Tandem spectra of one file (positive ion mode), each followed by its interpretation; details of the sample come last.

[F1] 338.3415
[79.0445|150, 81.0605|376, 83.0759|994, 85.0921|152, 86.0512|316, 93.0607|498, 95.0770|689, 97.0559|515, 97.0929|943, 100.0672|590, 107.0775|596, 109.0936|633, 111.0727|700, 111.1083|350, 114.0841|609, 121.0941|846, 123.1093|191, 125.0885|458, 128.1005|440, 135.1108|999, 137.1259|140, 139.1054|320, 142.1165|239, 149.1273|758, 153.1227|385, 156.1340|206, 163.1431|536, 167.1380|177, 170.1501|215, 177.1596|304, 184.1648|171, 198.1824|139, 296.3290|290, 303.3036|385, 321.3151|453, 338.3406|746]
Composition C22H44NO+; not identified further. This scan alone may not settle the call. Some main peaks are unassigned, so the spectrum may be mixed. tR 9.6 min.

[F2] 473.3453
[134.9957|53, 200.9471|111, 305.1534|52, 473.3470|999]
Ion formula probably C24H50NaO7+. tR 7.3 min.

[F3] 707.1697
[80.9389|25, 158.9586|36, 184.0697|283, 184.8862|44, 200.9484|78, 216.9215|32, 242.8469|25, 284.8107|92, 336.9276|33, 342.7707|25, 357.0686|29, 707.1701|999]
Likely siloxane background ion. This scan alone may not settle the call. tR 9.8 min.

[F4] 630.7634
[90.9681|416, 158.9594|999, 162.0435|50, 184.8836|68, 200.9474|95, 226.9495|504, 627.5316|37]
Likely inorganic or metal-containing ion. tR 10.6 min.

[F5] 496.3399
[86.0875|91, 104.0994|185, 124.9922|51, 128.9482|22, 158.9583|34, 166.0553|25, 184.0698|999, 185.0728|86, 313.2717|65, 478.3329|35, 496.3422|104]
Composition C24H51NO7P+; not identified further. tR 6.5 min.

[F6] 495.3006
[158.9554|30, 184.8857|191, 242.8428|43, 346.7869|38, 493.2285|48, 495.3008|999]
Ion formula probably C33H39N2O2+. tR 9.5 min.

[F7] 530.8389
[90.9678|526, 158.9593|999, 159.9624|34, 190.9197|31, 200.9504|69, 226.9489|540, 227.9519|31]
Likely inorganic or metal-containing ion. tR 10.9 min.

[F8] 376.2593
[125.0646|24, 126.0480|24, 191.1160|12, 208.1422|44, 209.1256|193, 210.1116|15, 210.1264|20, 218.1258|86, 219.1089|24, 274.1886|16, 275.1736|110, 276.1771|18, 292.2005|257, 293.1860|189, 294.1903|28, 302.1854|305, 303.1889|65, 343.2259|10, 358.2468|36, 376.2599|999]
Ion formula probably C21H34N3O3+. This spectrum alone may not be enough to confirm it. tR 5.9 min.
Fragment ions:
- m/z 210.1116 C11H16NO3+
- m/z 292.2005 C16H26N3O2+ (loss of C5H8O)
- m/z 293.1860 C16H25N2O3+ (loss of C5H9N)
- m/z 302.1854 C17H24N3O2+ (loss of C4H10O)
- m/z 376.2599 precursor
Structure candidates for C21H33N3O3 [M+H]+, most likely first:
- 0.28 CC(C)(C)C(=O)Nc1cc(NC(=O)C(C)(C)C)cc(NC(=O)C(C)(C)C)c1
- 0.03 N-[3,5-bis(2-methylbutanoylamino)phenyl]-2-methylbutanamide, CCC(C)C(=O)Nc1cc(NC(=O)C(C)CC)cc(NC(=O)C(C)CC)c1
- 0.69 other

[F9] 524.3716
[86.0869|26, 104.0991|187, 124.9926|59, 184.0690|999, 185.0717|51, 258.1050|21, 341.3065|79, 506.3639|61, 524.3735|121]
Composition C26H55NO7P+; not identified further. This scan alone may not settle the call. tR 7.1 min.

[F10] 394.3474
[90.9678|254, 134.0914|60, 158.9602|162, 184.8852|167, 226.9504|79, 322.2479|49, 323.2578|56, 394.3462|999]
Composition C28H44N+; not identified further. This scan alone may not settle the call. tR 10.1 min.

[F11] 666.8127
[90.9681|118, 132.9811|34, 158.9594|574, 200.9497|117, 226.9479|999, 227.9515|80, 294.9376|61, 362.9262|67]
Likely inorganic or metal-containing ion. tR 10.7 min.

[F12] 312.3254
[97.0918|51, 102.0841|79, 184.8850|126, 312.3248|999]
Composition C20H42NO+; not identified further. This scan alone may not settle the call. tR 9.5 min.

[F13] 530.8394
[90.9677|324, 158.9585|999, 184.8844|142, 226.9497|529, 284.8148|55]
Likely inorganic or metal-containing ion. tR 10.5 min.

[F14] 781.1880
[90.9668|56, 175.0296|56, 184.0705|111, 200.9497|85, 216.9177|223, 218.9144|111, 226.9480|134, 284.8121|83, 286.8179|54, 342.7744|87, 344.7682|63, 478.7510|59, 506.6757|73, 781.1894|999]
Likely siloxane background ion. This scan alone may not settle the call. tR 10.3 min.

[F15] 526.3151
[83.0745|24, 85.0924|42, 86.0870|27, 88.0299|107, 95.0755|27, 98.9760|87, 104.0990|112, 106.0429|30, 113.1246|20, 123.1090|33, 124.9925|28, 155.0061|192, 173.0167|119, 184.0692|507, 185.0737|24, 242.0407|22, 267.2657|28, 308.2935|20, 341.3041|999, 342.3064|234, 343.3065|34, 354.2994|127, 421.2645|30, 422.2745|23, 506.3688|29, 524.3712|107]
Composition C24H49NO9P+; not identified further. This scan alone may not settle the call. tR 7.3 min.

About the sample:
Acquired on: maXis
Sample metadata: run type: blank
Study: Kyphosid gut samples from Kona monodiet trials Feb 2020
